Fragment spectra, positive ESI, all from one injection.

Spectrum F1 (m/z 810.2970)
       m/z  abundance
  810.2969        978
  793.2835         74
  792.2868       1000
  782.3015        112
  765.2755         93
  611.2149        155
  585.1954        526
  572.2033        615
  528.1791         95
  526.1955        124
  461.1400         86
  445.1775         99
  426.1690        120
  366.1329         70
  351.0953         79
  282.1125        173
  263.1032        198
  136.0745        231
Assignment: Tentative composition C42H44N5O12+. A better scan would help confirm this. Elutes at 421 s.
Peaks:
- 136.0745: C8H10NO+
- 263.1032: C13H15N2O4+
- 282.1125: C17H16NO3+
- 526.1955: C30H28N3O6+
- 765.2755: C41H41N4O11+ loss of CH3NO
- 782.3015: C41H44N5O11+ loss of CO
- 792.2868: C42H42N5O11+ loss of H2O
- 810.2969: C42H44N5O12+ (precursor)

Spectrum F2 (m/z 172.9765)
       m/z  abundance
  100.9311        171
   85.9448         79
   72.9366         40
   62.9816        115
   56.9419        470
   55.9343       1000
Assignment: Reads as inorganic or metal-containing ion. Elutes at 415 s.

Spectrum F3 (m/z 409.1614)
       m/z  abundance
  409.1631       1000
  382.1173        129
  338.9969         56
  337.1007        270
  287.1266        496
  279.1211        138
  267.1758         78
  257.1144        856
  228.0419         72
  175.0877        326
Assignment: Tentative composition C22H26NaO6+. Elutes at 430 s.
Peaks:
- 257.1144: C14H18NaO3+ loss of C8H8O3
- 287.1266: C17H19O4+ loss of C5H7NaO2
- 409.1631: C22H26NaO6+ (precursor)

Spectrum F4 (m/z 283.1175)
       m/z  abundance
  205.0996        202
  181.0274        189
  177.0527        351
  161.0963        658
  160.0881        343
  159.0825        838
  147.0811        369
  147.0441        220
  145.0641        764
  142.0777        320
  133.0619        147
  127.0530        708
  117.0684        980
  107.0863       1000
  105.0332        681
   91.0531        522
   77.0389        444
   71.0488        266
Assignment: Tentative composition C14H19O6+. Elutes at 417 s.
Peaks:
- 71.0488: C4H7O+
- 77.0389: C6H5+
- 91.0531: C7H7+ loss of C7H12O6
- 105.0332: C7H5O+ loss of C7H14O5
- 127.0530: C10H7+ loss of C4H12O6
- 142.0777: C11H10+•
- 145.0641: C10H9O+ loss of C4H10O5
- 147.0441: C9H7O2+ loss of C5H12O4
- 147.0811: C10H11O+ loss of C4H8O5
- 161.0963: C11H13O+ loss of C3H6O5

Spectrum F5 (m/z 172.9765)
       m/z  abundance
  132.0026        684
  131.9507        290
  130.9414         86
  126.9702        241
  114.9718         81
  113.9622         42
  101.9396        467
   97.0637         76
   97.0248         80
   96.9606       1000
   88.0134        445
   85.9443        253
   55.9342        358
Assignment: Reads as inorganic or metal-containing ion. Elutes at 423 s.

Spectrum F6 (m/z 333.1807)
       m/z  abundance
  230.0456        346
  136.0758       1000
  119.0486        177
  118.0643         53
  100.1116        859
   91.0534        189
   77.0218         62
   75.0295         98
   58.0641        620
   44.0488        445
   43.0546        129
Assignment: Tentative composition C18H25N2O4+. A better scan would help confirm this. Elutes at 426 s.
Peaks:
- 43.0546: C3H7+
- 44.0488: C2H6N+
- 58.0641: C3H8N+
- 91.0534: C7H7+
- 100.1116: C6H14N+
- 118.0643: C8H8N+
- 119.0486: C8H7O+
- 136.0758: C8H10NO+ loss of C10H15NO3

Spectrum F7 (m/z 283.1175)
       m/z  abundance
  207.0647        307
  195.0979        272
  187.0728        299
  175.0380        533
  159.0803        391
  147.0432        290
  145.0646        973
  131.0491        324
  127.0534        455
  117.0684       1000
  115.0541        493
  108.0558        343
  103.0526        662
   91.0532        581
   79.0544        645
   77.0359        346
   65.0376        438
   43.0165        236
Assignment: Tentative composition C14H19O6+. Elutes at 416 s.
Peaks:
- 65.0376: C5H5+
- 79.0544: C6H7+
- 91.0532: C7H7+ loss of C7H12O6
- 108.0558: C7H8O+•
- 115.0541: C9H7+ loss of C5H12O6
- 127.0534: C10H7+ loss of C4H12O6
- 131.0491: C9H7O+ loss of C5H12O5
- 145.0646: C10H9O+ loss of C4H10O5
- 147.0432: C9H7O2+ loss of C5H12O4
- 159.0803: C11H11O+ loss of C3H8O5
- 207.0647: C11H11O4+ loss of C3H8O2

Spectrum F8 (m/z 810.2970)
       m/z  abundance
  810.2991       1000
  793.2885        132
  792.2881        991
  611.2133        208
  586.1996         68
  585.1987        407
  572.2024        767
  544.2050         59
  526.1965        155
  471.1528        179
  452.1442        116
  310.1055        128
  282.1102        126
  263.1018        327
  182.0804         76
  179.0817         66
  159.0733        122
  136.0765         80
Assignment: Tentative composition C42H44N5O12+. A better scan would help confirm this. Elutes at 420 s.
Peaks:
- 179.0817: C9H11N2O2+
- 182.0804: C9H12NO3+
- 263.1018: C13H15N2O4+
- 452.1442: C23H22N3O7+
- 471.1528: C27H23N2O6+
- 526.1965: C30H28N3O6+
- 792.2881: C42H42N5O11+ loss of H2O
- 810.2991: C42H44N5O12+ (precursor)

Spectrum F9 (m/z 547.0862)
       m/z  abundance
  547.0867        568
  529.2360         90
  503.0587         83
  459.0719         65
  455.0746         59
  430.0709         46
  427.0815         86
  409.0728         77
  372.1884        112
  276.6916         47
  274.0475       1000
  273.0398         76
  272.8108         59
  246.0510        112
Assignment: Tentative composition C28H19O12+. Elutes at 424 s.
Peaks:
- 246.0510: C13H10O5+•
- 273.0398: C14H9O6+
- 274.0475: C14H10O6+•
- 427.0815: C25H15O7+ loss of C3H4O5
- 455.0746: C26H15O8+ loss of C2H4O4
- 459.0719: C25H15O9+ loss of C3H4O3
- 503.0587: C26H15O11+ loss of C2H4O
- 547.0867: C28H19O12+ (precursor)

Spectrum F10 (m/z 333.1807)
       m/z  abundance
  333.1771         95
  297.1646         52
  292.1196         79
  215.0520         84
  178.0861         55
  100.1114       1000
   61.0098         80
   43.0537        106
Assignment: Tentative composition C18H25N2O4+. A better scan would help confirm this. Elutes at 431 s.
Peaks:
- 43.0537: C3H7+
- 100.1114: C6H14N+
- 178.0861: C10H12NO2+ loss of C8H13NO2
- 333.1771: C18H25N2O4+ (precursor)

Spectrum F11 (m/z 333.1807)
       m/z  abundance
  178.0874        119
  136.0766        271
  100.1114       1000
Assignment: Tentative composition C18H25N2O4+. A better scan would help confirm this. Elutes at 431 s.
Peaks:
- 100.1114: C6H14N+

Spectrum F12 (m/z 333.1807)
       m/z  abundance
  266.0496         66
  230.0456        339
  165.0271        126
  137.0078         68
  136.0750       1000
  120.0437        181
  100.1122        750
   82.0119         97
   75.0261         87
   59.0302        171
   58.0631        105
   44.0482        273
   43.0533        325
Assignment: Small ions: 100.1122 C6H14N+, 43.0533 C3H7+. Ranked ion formulas (unconfirmed): C18H25N2O4+ (score 0.27, explains 45%). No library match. Elutes at 415 s.

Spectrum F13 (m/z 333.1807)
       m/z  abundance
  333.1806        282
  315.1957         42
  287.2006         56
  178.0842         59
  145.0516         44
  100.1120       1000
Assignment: Tentative composition C18H25N2O4+. A better scan would help confirm this. Elutes at 426 s.
Peaks:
- 100.1120: C6H14N+
- 333.1806: C18H25N2O4+ (precursor)

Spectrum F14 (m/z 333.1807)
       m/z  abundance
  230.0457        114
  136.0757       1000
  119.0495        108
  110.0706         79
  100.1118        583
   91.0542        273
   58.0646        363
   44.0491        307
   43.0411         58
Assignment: Tentative composition C18H25N2O4+. A better scan would help confirm this. Elutes at 428 s.
Peaks:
- 44.0491: C2H6N+
- 58.0646: C3H8N+
- 91.0542: C7H7+
- 100.1118: C6H14N+
- 119.0495: C8H7O+
- 136.0757: C8H10NO+ loss of C10H15NO3

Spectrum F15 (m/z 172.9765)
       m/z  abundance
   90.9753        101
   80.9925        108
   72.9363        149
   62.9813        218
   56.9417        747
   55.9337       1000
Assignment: Reads as inorganic or metal-containing ion. Elutes at 423 s.

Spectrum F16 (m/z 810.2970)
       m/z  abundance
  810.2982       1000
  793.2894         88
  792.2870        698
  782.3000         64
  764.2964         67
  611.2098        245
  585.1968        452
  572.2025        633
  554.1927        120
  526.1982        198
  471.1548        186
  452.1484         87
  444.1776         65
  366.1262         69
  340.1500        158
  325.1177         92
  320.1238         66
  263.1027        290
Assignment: Tentative composition C42H44N5O12+. A better scan would help confirm this. Elutes at 418 s.
Peaks:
- 263.1027: C13H15N2O4+
- 320.1238: C15H18N3O5+
- 325.1177: C18H17N2O4+
- 340.1500: C15H22N3O6+
- 471.1548: C27H23N2O6+
- 782.3000: C41H44N5O11+ loss of CO
- 792.2870: C42H42N5O11+ loss of H2O
- 810.2982: C42H44N5O12+ (precursor)

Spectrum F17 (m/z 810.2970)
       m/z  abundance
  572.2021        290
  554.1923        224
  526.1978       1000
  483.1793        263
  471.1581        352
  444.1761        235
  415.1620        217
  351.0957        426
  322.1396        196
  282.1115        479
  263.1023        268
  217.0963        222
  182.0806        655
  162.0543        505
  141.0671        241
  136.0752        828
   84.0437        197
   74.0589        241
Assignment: C42H44N5O12+; most likely C42H43N5O12 as [M+H]+. No structure assigned. Elutes at 422 s.
Peaks:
- 84.0437: C4H6NO+
- 136.0752: C8H10NO+
- 162.0543: C9H8NO2+
- 182.0806: C9H12NO3+
- 217.0963: C12H13N2O2+
- 263.1023: C13H15N2O4+
- 282.1115: C17H16NO3+
- 322.1396: C15H20N3O5+
- 351.0957: C19H15N2O5+
- 572.2021: C31H30N3O8+

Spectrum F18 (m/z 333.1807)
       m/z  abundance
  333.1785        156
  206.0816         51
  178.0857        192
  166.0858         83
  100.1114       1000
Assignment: Ranked ion formulas (unconfirmed): C18H25N2O4+ (score 0.69, explains 75%). Top candidate: [M+H]+ of C18H24N2O4. If C18H25N2O4+: fragments: 206.0816 C11H12NO3+, 178.0857 C10H12NO2+, 166.0858 C9H12NO2+, 100.1114 C6H14N+. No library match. Elutes at 415 s.

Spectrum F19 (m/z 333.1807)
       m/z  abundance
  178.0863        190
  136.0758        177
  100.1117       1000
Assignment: Tentative composition C18H25N2O4+. A better scan would help confirm this. Elutes at 427 s.
Peaks:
- 100.1117: C6H14N+
- 136.0758: C8H10NO+ loss of C10H15NO3
- 178.0863: C10H12NO2+ loss of C8H13NO2

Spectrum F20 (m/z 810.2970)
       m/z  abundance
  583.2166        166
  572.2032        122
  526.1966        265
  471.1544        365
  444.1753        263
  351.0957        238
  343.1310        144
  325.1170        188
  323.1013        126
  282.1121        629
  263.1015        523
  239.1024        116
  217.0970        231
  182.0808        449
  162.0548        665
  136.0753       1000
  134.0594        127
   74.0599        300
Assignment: C42H44N5O12+; most likely C42H43N5O12 as [M+H]+. No structure assigned. Elutes at 418 s.
Peaks:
- 74.0599: C3H8NO+
- 134.0594: C8H8NO+
- 136.0753: C8H10NO+
- 162.0548: C9H8NO2+
- 182.0808: C9H12NO3+
- 217.0970: C12H13N2O2+
- 239.1024: C11H15N2O4+
- 263.1015: C13H15N2O4+
- 282.1121: C17H16NO3+
- 323.1013: C18H15N2O4+
- 325.1170: C18H17N2O4+
- 343.1310: C23H19O3+
- 351.0957: C19H15N2O5+
- 471.1544: C27H23N2O6+
- 526.1966: C30H28N3O6+

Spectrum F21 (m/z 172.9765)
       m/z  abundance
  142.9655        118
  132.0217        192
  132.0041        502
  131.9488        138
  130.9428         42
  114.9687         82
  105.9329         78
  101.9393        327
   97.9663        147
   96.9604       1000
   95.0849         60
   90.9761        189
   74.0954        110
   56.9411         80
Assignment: Reads as inorganic or metal-containing ion. Elutes at 431 s.

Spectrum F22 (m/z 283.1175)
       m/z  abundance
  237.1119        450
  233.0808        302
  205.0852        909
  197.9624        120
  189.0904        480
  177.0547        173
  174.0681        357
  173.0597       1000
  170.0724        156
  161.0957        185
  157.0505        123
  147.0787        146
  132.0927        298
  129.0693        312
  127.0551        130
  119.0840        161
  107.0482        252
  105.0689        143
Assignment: C14H19O6+; most likely C14H18O6 as [M+H]+. No structure assigned. Elutes at 417 s.
Peaks:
- 105.0689: C8H9+ loss of C6H10O6
- 107.0482: C7H7O+ loss of C7H12O5
- 129.0693: C10H9+ loss of C4H10O6
- 132.0927: C10H12+•
- 161.0957: C11H13O+ loss of C3H6O5
- 170.0724: C12H10O+•
- 173.0597: C11H9O2+ loss of C3H10O4
- 174.0681: C11H10O2+•
- 177.0547: C10H9O3+ loss of C4H10O3
- 189.0904: C12H13O2+ loss of C2H6O4
- 205.0852: C12H13O3+ loss of C2H6O3
- 233.0808: C13H13O4+ loss of CH6O2
- 237.1119: C13H17O4+ loss of CH2O2

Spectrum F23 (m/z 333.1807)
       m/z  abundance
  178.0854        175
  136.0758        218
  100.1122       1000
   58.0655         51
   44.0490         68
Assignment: Tentative composition C18H25N2O4+. A better scan would help confirm this. Elutes at 428 s.
Peaks:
- 44.0490: C2H6N+
- 58.0655: C3H8N+
- 100.1122: C6H14N+
- 136.0758: C8H10NO+ loss of C10H15NO3
- 178.0854: C10H12NO2+ loss of C8H13NO2

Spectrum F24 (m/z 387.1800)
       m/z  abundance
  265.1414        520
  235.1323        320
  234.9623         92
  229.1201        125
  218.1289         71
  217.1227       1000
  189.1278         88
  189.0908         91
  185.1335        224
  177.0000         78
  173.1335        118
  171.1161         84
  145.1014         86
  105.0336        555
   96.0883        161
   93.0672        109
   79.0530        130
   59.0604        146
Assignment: C22H27O6+; most likely C22H26O6 as [M+H]+. No structure assigned. Elutes at 430 s.
Chance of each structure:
- CC1(CO)CCCC2(C)C1C(OC(=O)c1ccccc1)C=C1C(=O)OCC12O as [M+H]+ 0.23
- dideacetyl astellolide A, CC1(CO)CCCC2(CO)C3=C(CC(OC(=O)c4ccccc4)C12)C(=O)OC3 as [M+H]+ 0.07
- CC1CCC2(O)C13CC(OC(=O)C3O)C(C)(O)C2(C)COC(=O)c1ccccc1 as [M+H-H2O]+ 0.04
- not listed 0.66
Peaks:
- 105.0336: C7H5O+
- 145.1014: C11H13+
- 171.1161: C13H15+
- 189.0908: C12H13O2+ loss of C10H14O4
- 189.1278: C13H17O+ loss of C9H10O5
- 217.1227: C14H17O2+ loss of C8H10O4
- 235.1323: C14H19O3+ loss of C8H8O3
- 265.1414: C15H21O4+ loss of C7H6O2

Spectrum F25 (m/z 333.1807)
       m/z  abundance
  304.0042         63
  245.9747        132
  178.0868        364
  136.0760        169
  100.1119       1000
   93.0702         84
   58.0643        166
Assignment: Ranked ion formulas (unconfirmed): C18H25N2O4+ (score 0.65, explains 72%). Top candidate: [M+H]+ of C18H24N2O4. If C18H25N2O4+: main product ions: 178.0868 C10H12NO2+, 136.0760 C8H10NO+, 100.1119 C6H14N+, 93.0702 C7H9+, 58.0643 C3H8N+. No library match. Elutes at 415 s.

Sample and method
Source: Aspergillus section Flavi
Instrument: Agilent Quadrupole Time-of-Flight LC/MS
Study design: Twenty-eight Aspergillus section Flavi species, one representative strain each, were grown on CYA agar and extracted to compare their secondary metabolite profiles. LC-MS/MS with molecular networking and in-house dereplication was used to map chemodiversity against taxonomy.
This injection: time: 7 days; material: agar culture plugs; medium: Czapek yeast agar (CYA); extract: isopropanol:ethyl acetate (1:3) with 1% formic acid
Dataset: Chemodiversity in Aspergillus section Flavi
